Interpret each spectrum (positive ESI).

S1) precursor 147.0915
50.0145(8),
51.0223(100) (C4H3+ (loss of C5H8N2)),
52.0293(17),
58.0666(7),
62.0132(13),
63.0215(11) (C5H3+ (loss of C4H8N2)),
64.0193(7) (C4H2N+ (loss of C5H9N)),
65.0376(10) (C5H5+ (loss of C4H6N2)),
77.0380(63) (C6H5+ phenyl),
78.0426(4),
79.0419(2),
80.0466(4),
89.0381(16) (C7H5+ (loss of C2H6N2)),
94.0575(6),
104.0466(11),
119.0687(7),
129.0410(5),
131.0565(13),
145.0761(8)
Result: Likely Dimethylbenzimidazole, Cc1cc2nc[nH]c2cc1C (C9H10N2, [M+H]+). Retention 1.4 min.
Ranked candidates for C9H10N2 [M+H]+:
Dimethylbenzimidazole, Cc1cc2nc[nH]c2cc1C 72%
other 28%

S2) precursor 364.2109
55.0171(50) (C3H3O+),
55.0534(58) (C4H7+),
57.0704(14) (C4H9+),
67.0536(58) (C5H7+),
77.0381(100) (C6H5+),
79.0542(76) (C6H7+),
81.0687(27) (C6H9+),
91.0531(84) (C7H7+),
92.0582(14),
93.0707(20) (C7H9+),
95.0826(16),
103.0553(13) (C8H7+),
105.0693(44) (C8H9+),
106.0777(23),
107.0848(28) (C8H11+),
115.0561(14),
116.0583(31),
117.0688(31) (C9H9+),
118.0778(18),
119.0849(18) (C9H11+),
123.1139(13),
129.0684(23) (C10H9+),
130.0760(19),
141.0696(13) (C11H9+),
142.0749(13),
143.0845(16) (C11H11+),
145.0618(23),
145.0983(15)
Result: Ion formula probably C20H30NO5+. Retention 1.4 min.

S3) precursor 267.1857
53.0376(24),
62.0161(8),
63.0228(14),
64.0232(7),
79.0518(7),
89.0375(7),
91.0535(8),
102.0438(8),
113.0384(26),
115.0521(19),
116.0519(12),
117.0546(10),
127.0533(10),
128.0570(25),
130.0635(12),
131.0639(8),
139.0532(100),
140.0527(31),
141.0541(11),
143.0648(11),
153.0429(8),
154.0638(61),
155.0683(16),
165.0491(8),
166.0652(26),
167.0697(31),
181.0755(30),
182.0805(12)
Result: Reads as calcium adduct ion (CaC14H29NO+). Retention 1.7 min.

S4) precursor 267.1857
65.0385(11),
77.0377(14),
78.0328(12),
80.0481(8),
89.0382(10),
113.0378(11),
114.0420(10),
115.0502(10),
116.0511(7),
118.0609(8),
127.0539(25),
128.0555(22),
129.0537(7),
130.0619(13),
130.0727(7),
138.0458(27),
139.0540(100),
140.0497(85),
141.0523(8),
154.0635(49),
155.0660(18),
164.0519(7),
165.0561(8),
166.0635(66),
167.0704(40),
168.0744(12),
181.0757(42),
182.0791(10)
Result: Reads as calcium adduct ion (CaC14H29NO+). Retention 1.7 min.

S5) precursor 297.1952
55.0198(12),
65.0381(30) (C5H5+),
69.0330(18) (C4H5O+),
70.0630(13),
75.0619(13),
77.0384(100) (C6H5+),
80.0509(29),
91.0539(62) (C7H7+),
93.0559(16),
115.0520(27),
117.0552(12),
118.0639(25) (C8H8N+),
126.0462(17),
129.0687(13) (C10H9+),
140.0489(22) (C10H6N+),
143.0745(14),
151.0545(31) (C12H7+),
152.0589(12),
154.0590(20),
166.0610(14),
167.0753(52),
170.0793(13),
177.0560(20),
178.0633(14),
180.0784(12) (C13H10N+),
181.0751(32) (C12H9N2+),
196.0974(14),
240.0782(13)
Result: C19H25N2O+; most likely C19H24N2O as [M+H]+. No structure assigned. A better scan would help confirm this. Retention 1.7 min.

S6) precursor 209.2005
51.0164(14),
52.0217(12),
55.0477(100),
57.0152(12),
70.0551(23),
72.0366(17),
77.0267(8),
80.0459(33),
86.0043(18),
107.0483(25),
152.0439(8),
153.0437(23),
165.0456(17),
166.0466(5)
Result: Ion formula probably C13H25N2+. A better scan would help confirm this. Much of the strong signal is not assigned to this ion. Retention 1.5 min.

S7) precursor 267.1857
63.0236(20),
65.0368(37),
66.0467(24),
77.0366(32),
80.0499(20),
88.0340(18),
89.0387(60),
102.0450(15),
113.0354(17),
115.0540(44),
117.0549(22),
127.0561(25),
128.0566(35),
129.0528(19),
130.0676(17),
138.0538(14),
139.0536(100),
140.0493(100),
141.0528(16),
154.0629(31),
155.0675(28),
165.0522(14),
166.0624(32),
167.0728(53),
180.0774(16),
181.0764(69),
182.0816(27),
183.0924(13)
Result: Reads as calcium adduct ion (CaC14H29NO+). Retention 1.7 min.

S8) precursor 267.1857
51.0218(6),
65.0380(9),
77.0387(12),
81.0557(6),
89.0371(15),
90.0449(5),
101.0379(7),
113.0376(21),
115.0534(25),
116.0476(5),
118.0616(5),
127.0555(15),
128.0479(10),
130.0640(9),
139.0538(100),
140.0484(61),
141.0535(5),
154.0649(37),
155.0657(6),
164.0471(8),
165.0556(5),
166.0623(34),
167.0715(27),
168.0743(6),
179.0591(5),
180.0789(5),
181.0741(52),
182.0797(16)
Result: Reads as calcium adduct ion (CaC14H29NO+). Retention 1.7 min.

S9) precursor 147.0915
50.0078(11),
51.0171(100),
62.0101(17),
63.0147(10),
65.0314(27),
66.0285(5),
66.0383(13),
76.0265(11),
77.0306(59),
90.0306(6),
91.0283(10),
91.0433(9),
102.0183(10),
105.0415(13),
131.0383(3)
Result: Ion formula probably C9H11N2+. Much of the strong signal is not assigned to this ion. Retention 1.6 min.

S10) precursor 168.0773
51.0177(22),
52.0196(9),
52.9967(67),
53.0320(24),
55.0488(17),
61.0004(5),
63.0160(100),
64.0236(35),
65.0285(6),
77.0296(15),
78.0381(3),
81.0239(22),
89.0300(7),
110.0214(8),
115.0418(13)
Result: Ion formula probably C7H10N3O2+. A better scan would help confirm this. Much of the strong signal is not assigned to this ion. Retention 1.6 min.

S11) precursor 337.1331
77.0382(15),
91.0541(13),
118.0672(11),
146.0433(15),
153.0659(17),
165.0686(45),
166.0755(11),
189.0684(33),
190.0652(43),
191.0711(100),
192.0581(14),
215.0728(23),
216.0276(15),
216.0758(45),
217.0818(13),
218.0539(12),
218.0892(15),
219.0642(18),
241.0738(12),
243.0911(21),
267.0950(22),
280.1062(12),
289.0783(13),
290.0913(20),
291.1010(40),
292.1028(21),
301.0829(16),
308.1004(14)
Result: Low-mass fragments fit 91.0541 C7H7+. No confident formula. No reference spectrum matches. Retention 1.6 min.

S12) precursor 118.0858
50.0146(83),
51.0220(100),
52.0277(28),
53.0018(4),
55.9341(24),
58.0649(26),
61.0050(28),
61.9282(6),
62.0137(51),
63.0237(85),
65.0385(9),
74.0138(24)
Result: Ion formula probably C5H12NO2+. Retention 1.5 min.

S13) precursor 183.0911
51.0220(36) (C4H3+),
52.0297(37),
53.0365(25),
54.9402(21),
62.0156(31),
63.0233(30) (C5H3+),
65.0373(100) (C5H5+),
75.0203(20),
76.0305(21),
77.0381(58) (C6H5+),
78.0399(19),
88.0269(46),
89.0359(34),
90.0475(16),
101.0398(67) (C8H5+ (loss of C4H6N2)),
102.0474(22),
114.0407(28),
115.0547(34) (C9H7+ (loss of C3H4N2)),
126.0465(51),
127.0532(50) (C10H7+ (loss of C2H4N2)),
128.0599(21),
129.0524(30),
137.0327(15),
139.0515(24),
140.0505(42) (C10H6N+ (loss of C2H5N)),
153.0532(31),
154.0667(21),
166.0615(15)
Result: C12H11N2+; most likely C12H10N2 as [M+H]+. No structure assigned. A better scan would help confirm this. Retention 1.7 min.
Ranked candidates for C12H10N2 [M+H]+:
5,10-dihydrophenazine, c1ccc2c(c1)Nc1ccccc1N2 20%
other 80%

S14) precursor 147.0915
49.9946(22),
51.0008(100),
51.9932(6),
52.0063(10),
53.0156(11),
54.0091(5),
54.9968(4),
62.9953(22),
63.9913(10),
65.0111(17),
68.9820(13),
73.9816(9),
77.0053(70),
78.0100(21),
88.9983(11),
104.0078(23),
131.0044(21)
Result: The ion is C9H11N2+. A better scan would help confirm this. Much of the strong signal is not assigned to this ion. Retention 1.6 min.

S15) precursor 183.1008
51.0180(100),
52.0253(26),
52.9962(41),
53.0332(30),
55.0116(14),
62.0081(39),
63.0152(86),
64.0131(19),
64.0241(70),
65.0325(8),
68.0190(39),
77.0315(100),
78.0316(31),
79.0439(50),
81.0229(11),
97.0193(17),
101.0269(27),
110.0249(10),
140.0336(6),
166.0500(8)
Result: The ion is C10H15O3+. A better scan would help confirm this. Much of the strong signal is not assigned to this ion. Retention 1.6 min.

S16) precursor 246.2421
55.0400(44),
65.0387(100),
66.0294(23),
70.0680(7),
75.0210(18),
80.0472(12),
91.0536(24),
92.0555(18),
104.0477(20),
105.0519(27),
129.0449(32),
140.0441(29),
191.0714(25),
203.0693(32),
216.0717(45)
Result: Ion formula probably C14H32NO2+. A better scan would help confirm this. Much of the strong signal is not assigned to this ion. Retention 1.6 min.

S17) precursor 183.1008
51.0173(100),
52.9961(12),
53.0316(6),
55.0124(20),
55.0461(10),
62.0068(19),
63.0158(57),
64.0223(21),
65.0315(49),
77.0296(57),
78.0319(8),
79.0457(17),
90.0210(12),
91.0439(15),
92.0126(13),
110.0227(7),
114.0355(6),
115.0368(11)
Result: Ion formula probably C10H15O3+. A better scan would help confirm this. Much of the strong signal is not assigned to this ion. Retention 1.6 min.

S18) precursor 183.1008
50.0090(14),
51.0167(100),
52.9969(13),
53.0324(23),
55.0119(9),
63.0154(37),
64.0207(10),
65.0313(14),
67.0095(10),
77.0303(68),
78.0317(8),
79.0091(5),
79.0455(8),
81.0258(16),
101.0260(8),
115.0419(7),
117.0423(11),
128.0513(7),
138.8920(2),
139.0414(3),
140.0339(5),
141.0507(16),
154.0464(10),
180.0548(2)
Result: Ion formula probably C10H15O3+. A better scan would help confirm this. Much of the strong signal is not assigned to this ion. Retention 1.6 min.

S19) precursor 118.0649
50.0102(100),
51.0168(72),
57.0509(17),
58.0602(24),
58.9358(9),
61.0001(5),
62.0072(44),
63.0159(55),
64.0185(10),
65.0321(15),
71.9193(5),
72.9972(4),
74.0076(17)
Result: Ion formula probably C8H8N+. Much of the strong signal is not assigned to this ion. Retention 1.4 min.

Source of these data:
Organism or sample type: Antarctic bacteria
Mass spectrometer: Agilent QTOF
Study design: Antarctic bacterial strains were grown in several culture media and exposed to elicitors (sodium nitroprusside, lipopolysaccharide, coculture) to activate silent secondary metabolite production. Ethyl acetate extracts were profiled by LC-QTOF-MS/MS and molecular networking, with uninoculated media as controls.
Medium: CGA
Dataset: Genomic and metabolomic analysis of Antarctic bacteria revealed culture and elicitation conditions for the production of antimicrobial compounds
